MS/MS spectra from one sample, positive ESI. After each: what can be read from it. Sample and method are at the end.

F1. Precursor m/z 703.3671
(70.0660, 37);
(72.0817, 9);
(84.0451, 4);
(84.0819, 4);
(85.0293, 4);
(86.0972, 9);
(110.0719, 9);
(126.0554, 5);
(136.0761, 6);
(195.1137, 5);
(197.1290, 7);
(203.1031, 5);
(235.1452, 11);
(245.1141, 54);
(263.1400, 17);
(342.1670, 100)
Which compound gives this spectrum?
Small ions: 136.0761 C8H10NO+, 126.0554 C6H8NO2+, 110.0719 C5H8N3+, 86.0972 C5H12N+. No confident formula. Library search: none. It comes off at 6.9 min.

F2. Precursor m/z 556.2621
(60.0451, 5) (C2H6NO+);
(70.0660, 82) (C4H8N+);
(72.0816, 24) (C4H10N+);
(84.0453, 5) (C4H6NO+);
(84.0813, 5) (C5H10N+);
(86.0972, 100) (C5H12N+);
(102.0553, 5) (C4H8NO2+);
(110.0720, 15) (C5H8N3+);
(116.0712, 8) (C5H10NO2+);
(120.0811, 4) (C8H10N+);
(148.0611, 18) (C5H10NO4+);
(156.0772, 14) (C6H10N3O2+);
(173.1287, 10) (C8H17N2O2+);
(181.0977, 14) (C9H13N2O2+);
(183.1127, 5);
(183.1499, 49) (C10H19N2O+);
(185.1655, 30) (C10H21N2O+);
(201.1239, 13) (C9H17N2O3+);
(209.0929, 19) (C10H13N2O3+);
(211.1446, 16) (C11H19N2O2+);
(213.1606, 28) (C11H21N2O2+);
(217.0828, 10) (C8H13N2O5+);
(227.1032, 5) (C10H15N2O4+);
(235.0934, 42) (C8H15N2O6+);
(239.1144, 5);
(294.1816, 7) (C15H24N3O3+);
(303.1124, 4);
(316.1885, 6) (C14H26N3O5+);
(338.1362, 8) (C15H20N3O6+)
Annotation?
C24H38N5O10+; most likely C24H37N5O10 as [M+H]+. No structure assigned. It comes off at 6.9 min.

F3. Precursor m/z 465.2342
(70.0660, 41) (C4H8N+);
(72.0817, 8) (C4H10N+);
(74.0609, 6) (C3H8NO+);
(84.0452, 5) (C4H6NO+);
(84.0815, 5) (C5H10N+);
(86.0971, 16) (C5H12N+);
(96.0451, 19) (C5H6NO+);
(110.0719, 14) (C5H8N3+);
(116.0714, 6) (C5H10NO2+);
(156.0774, 43) (C6H10N3O2+);
(169.1340, 11) (C9H17N2O+);
(170.1185, 4) (C9H16NO2+);
(173.0927, 45) (C7H13N2O3+);
(197.0925, 4) (C9H13N2O3+);
(197.1288, 23) (C10H17N2O2+);
(235.1451, 5) (C13H19N2O2+);
(236.1485, 5);
(265.1554, 100) (C14H21N2O3+);
(269.1615, 14);
(293.1508, 30) (C15H21N2O4+);
(421.2103, 5) (C20H29N4O6+ (loss of C2H4O));
(447.2357, 4)
What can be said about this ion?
Ion formula probably C22H33N4O7+. It comes off at 6.9 min.

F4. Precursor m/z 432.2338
(70.0660, 41) (C4H8N+);
(72.0817, 15) (C4H10N+);
(81.0342, 8) (C5H5O+);
(84.0449, 7) (C4H6NO+);
(84.0816, 26) (C5H10N+);
(86.0972, 54) (C5H12N+);
(110.0719, 70) (C5H8N3+);
(116.0713, 13) (C5H10NO2+);
(130.0504, 7) (C5H8NO3+);
(130.0864, 7) (C6H12NO2+);
(138.0666, 8) (C6H8N3O+);
(142.0867, 14) (C7H12NO2+);
(144.1025, 100) (C7H14NO2+);
(148.0609, 7) (C5H10NO4+);
(156.0771, 8) (C6H10N3O2+);
(158.1184, 20) (C8H16NO2+);
(166.0620, 24) (C7H8N3O2+);
(168.0656, 6);
(176.0927, 25) (C7H14NO4+);
(178.0869, 6) (C10H12NO2+);
(185.1657, 8) (C10H21N2O+);
(187.1083, 31) (C8H15N2O3+);
(188.1116, 17);
(195.0884, 11);
(205.0728, 10);
(223.0838, 11);
(229.1555, 10) (C11H21N2O3+);
(230.1410, 10);
(252.1240, 6) (C13H18NO4+);
(257.1856, 14);
(261.1459, 6) (C11H21N2O5+);
(267.1357, 14) (C13H19N2O4+);
(270.1329, 7);
(289.1760, 7);
(370.1475, 15);
(414.1657, 9)
What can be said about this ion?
C19H34N3O8+; most likely C19H33N3O8 as [M+H]+. No structure assigned. This scan alone may not settle the call. It comes off at 6.9 min.

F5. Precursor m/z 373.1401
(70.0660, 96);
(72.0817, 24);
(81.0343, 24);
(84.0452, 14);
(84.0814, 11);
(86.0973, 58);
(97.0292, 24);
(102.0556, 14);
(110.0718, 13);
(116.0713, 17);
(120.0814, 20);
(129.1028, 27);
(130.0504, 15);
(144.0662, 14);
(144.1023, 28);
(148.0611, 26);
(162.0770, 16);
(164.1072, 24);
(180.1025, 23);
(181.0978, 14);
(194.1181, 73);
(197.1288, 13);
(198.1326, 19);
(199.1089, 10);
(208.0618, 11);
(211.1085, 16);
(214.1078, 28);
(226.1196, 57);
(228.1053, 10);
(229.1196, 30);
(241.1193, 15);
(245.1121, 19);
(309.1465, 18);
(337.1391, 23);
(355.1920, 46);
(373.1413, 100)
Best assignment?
Small ions: 162.0770 C6H12NO4+, 148.0611 C5H10NO4+, 144.1023 C7H14NO2+, 144.0662 C6H10NO3+, 130.0504 C5H8NO3+, 129.1028 C6H13N2O+, 120.0814 C8H10N+, 116.0713 C5H10NO2+, 110.0718 C5H8N3+, 102.0556 C4H8NO2+, 97.0292 C5H5O2+, 86.0973 C5H12N+, 84.0814 C5H10N+, 84.0452 C4H6NO+, 81.0343 C5H5O+, 70.0660 C4H8N+. Often a marker: 120.0814 (phenylalanine immonium), 86.0973 (leucine or isoleucine immonium), 70.0660 (proline immonium); isomers are possible. No confident formula. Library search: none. It comes off at 6.9 min.

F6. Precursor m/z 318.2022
(70.0659, 75) (C4H8N+);
(72.0817, 11) (C4H10N+);
(74.0609, 7) (C3H8NO+);
(81.0341, 12) (C5H5O+);
(86.0972, 57) (C5H12N+);
(105.0709, 8) (C8H9+);
(107.0497, 6) (C7H7O+);
(110.0720, 6) (C5H8N3+);
(112.0764, 24) (C6H10NO+);
(128.1076, 7) (C7H14NO+);
(144.1026, 9) (C7H14NO2+);
(147.0448, 7) (C9H7O2+);
(148.0767, 10) (C9H10NO+);
(156.1023, 18) (C8H14NO2+);
(158.0969, 7) (C11H12N+);
(160.0974, 52) (C7H14NO3+);
(169.0500, 8) (C8H9O4+);
(171.0450, 6) (C11H7O2+);
(173.1290, 100) (C8H17N2O2+);
(187.0591, 6);
(191.0703, 7);
(194.0816, 46);
(201.1236, 9) (C9H17N2O3+);
(223.0399, 6);
(255.1347, 98) (C12H19N2O4+ (loss of C2H9NO));
(257.1049, 17);
(258.0774, 13);
(258.1131, 37);
(272.0919, 6);
(272.1454, 10);
(273.1237, 68);
(276.0881, 8);
(276.1245, 28);
(300.0879, 38);
(300.1245, 34);
(301.1217, 14)
Identity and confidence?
C14H28N3O5+; most likely C14H27N3O5 as [M+H]+. No structure assigned. This scan alone may not settle the call. It comes off at 6.9 min.

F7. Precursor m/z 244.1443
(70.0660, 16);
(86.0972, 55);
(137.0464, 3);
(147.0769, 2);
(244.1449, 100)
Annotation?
Tentative formulas, best first: C14H18N3O+, score 0.57. The first would be C14H17N3O as [M+H]+. Under C14H18N3O+: fragments: 86.0972 C5H12N+, 70.0660 C4H8N+. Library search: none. It comes off at 6.9 min.

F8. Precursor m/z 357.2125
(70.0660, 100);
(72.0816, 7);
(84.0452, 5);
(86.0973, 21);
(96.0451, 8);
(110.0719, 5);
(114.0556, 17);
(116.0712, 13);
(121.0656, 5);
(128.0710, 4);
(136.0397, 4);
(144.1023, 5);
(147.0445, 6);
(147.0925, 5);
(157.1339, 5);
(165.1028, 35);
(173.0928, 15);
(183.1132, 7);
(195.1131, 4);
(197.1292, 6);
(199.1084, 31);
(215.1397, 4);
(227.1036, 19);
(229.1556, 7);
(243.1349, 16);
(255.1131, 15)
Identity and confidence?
Small ions: 173.0928 C7H13N2O3+, 165.1028 C9H13N2O+, 147.0925 C9H11N2+, 144.1023 C7H14NO2+, 116.0712 C5H10NO2+, 114.0556 C5H8NO2+, 96.0451 C5H6NO+, 86.0973 C5H12N+, 84.0452 C4H6NO+, 72.0816 C4H10N+, 70.0660 C4H8N+. Often a marker: 86.0973 (leucine or isoleucine immonium), 70.0660 (proline immonium); isomers are possible. Tentative formulas, best first: C16H29N4O5+, score 0.09. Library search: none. It comes off at 6.9 min.

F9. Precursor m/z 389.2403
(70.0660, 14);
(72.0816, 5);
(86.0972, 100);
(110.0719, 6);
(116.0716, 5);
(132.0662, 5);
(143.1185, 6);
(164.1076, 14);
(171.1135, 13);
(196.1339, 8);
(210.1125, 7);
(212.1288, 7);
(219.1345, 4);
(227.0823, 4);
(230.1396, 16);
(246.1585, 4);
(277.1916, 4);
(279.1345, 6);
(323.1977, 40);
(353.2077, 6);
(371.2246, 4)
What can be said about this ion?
Small ions: 171.1135 C8H15N2O2+, 164.1076 C10H14NO+, 143.1185 C7H15N2O+, 110.0719 C5H8N3+, 86.0972 C5H12N+, 72.0816 C4H10N+, 70.0660 C4H8N+. Often a marker: 86.0972 (leucine or isoleucine immonium); isomers are possible. No confident formula. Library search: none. It comes off at 6.9 min.

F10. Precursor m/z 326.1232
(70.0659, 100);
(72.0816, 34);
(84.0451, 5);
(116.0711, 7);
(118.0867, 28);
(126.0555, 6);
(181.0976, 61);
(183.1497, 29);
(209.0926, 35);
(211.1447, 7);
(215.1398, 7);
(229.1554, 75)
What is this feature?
The ion is C15H20NO7+. This scan alone may not settle the call. Much of the strong signal is not assigned to this ion. It comes off at 6.9 min.

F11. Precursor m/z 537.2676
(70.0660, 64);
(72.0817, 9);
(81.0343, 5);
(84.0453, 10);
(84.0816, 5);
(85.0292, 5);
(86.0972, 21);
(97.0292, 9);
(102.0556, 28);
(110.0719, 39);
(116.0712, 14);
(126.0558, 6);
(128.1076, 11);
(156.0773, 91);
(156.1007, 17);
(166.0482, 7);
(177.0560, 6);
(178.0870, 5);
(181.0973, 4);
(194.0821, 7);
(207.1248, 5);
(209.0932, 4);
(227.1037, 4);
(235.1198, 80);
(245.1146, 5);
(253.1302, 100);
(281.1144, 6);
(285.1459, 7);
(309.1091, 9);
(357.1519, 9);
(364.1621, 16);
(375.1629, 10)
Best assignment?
Small ions: 156.0773 C6H10N3O2+, 128.1076 C7H14NO+, 126.0558 C6H8NO2+, 116.0712 C5H10NO2+, 110.0719 C5H8N3+, 102.0556 C4H8NO2+, 97.0292 C5H5O2+, 86.0972 C5H12N+, 84.0453 C4H6NO+, 70.0660 C4H8N+. Often a marker: 110.0719 (histidine immonium), 86.0972 (leucine or isoleucine immonium), 70.0660 (proline immonium); isomers are possible. No confident formula. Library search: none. It comes off at 6.9 min.

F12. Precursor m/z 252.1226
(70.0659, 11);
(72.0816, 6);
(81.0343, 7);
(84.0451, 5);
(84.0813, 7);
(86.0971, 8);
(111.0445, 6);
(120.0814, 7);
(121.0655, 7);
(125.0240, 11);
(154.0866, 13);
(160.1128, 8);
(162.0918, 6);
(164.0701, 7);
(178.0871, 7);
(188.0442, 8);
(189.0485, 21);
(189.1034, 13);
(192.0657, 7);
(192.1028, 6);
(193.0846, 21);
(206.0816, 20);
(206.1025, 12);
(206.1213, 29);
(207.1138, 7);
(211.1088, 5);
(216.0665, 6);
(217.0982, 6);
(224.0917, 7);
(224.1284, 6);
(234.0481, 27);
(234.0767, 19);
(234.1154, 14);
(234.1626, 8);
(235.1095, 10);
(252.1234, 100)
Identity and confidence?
Ion formula probably C13H18NO4+. It comes off at 6.9 min.

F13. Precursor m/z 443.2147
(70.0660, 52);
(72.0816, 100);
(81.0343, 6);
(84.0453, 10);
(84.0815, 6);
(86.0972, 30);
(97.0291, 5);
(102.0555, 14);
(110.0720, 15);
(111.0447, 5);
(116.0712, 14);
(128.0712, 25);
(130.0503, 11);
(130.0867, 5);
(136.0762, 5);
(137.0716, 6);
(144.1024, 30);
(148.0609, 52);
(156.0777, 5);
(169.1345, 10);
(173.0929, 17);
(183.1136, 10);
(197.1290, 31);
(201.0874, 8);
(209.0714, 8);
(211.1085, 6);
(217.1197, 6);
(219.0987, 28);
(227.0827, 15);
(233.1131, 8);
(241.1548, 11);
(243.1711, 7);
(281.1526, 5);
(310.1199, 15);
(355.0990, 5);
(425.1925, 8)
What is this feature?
Small ions: 173.0929 C7H13N2O3+, 169.1345 C9H17N2O+, 148.0609 C5H10NO4+, 144.1024 C7H14NO2+, 137.0716 C7H9N2O+, 136.0762 C8H10NO+, 130.0503 C5H8NO3+, 128.0712 C6H10NO2+, 116.0712 C5H10NO2+, 111.0447 C6H7O2+, 110.0720 C5H8N3+, 102.0555 C4H8NO2+, 86.0972 C5H12N+, 84.0815 C5H10N+, 84.0453 C4H6NO+, 81.0343 C5H5O+, 72.0816 C4H10N+, 70.0660 C4H8N+. Often a marker: 86.0972 (leucine or isoleucine immonium), 70.0660 (proline immonium); isomers are possible. No confident formula. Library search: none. It comes off at 6.9 min.

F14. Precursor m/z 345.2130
(70.0659, 12) (C4H8N+);
(72.0816, 34) (C4H10N+);
(81.0342, 10) (C5H5O+);
(85.0291, 10) (C4H5O2+);
(86.0972, 39) (C5H12N+);
(97.0291, 53) (C5H5O2+);
(103.0397, 6) (C4H7O3+);
(109.0290, 11) (C6H5O2+);
(111.0447, 5) (C6H7O2+);
(121.0651, 9) (C8H9O+);
(132.1024, 18) (C6H14NO2+);
(143.1182, 6) (C7H15N2O+);
(155.1184, 8) (C8H15N2O+);
(157.0976, 8) (C7H13N2O2+);
(168.0662, 5) (C8H10NO3+);
(183.0925, 32) (C12H11N2+);
(183.1134, 57) (C9H15N2O2+);
(186.1248, 12) (C8H16N3O2+);
(189.1237, 11) (C8H17N2O3+);
(197.1291, 9) (C10H17N2O2+);
(201.1239, 100) (C9H17N2O3+);
(211.1085, 23) (C10H15N2O3+);
(213.1240, 14) (C10H17N2O3+);
(214.1195, 7) (C9H16N3O3+);
(225.1240, 27) (C11H17N2O3+);
(237.1607, 7) (C13H21N2O2+);
(239.1398, 12) (C12H19N2O3+);
(246.1453, 7) (C10H20N3O4+ (loss of C5H9NO));
(251.1398, 5) (C13H19N2O3+ (loss of C2H10N2O2));
(263.1396, 16) (C14H19N2O3+ (loss of CH10N2O2));
(267.1347, 28) (C13H19N2O4+ (loss of C2H10N2O));
(291.1344, 11);
(297.1464, 12);
(309.1459, 21);
(317.0808, 7);
(327.1981, 12)
Which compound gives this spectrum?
C15H29N4O5+; most likely C15H28N4O5 as [M+H]+. No structure assigned. This scan alone may not settle the call. It comes off at 6.9 min.
Structure candidates for C15H28N4O5 [M+H]+, most likely first: Val-Asn-Ile, CCC(C)C(NC(=O)C(CC(N)=O)NC(=O)C(N)C(C)C)C(=O)O (0.15) | Val-Asn-Leu, CC(C)CC(NC(=O)C(CC(N)=O)NC(=O)C(N)C(C)C)C(=O)O (0.05) | something else (0.80)

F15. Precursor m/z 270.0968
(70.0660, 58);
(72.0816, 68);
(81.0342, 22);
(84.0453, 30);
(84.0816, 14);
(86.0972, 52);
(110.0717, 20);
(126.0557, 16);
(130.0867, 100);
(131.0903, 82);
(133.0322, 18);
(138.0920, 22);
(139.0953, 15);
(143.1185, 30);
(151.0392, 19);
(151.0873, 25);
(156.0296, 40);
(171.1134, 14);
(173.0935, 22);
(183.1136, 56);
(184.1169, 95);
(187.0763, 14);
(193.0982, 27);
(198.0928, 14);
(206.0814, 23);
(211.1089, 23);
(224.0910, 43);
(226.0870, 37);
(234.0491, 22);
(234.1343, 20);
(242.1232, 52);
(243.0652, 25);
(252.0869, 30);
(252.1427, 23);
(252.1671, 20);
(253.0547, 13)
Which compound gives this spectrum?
The ion is C12H16NO6+. This scan alone may not settle the call. It comes off at 6.9 min.

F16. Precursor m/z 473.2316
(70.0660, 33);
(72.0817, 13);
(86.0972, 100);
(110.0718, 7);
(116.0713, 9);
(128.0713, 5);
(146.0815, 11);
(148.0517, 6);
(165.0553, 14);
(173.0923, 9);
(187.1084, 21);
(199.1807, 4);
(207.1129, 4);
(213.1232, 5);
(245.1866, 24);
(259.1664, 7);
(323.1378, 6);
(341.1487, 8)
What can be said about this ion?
Small ions: 173.0923 C7H13N2O3+, 146.0815 C6H12NO3+, 128.0713 C6H10NO2+, 116.0713 C5H10NO2+, 110.0718 C5H8N3+, 86.0972 C5H12N+, 70.0660 C4H8N+. Often a marker: 86.0972 (leucine or isoleucine immonium), 70.0660 (proline immonium); isomers are possible. No confident formula. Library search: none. It comes off at 6.9 min.

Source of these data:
Source given for the study: cereal vinegar sediment (food)
Mass spectrometer: Q Exactive HF-X
Extract: 80% methanol
Method: positive mode, HSS T3, Q Exactive HF-X
Material: cereal vinegar sediment
Project: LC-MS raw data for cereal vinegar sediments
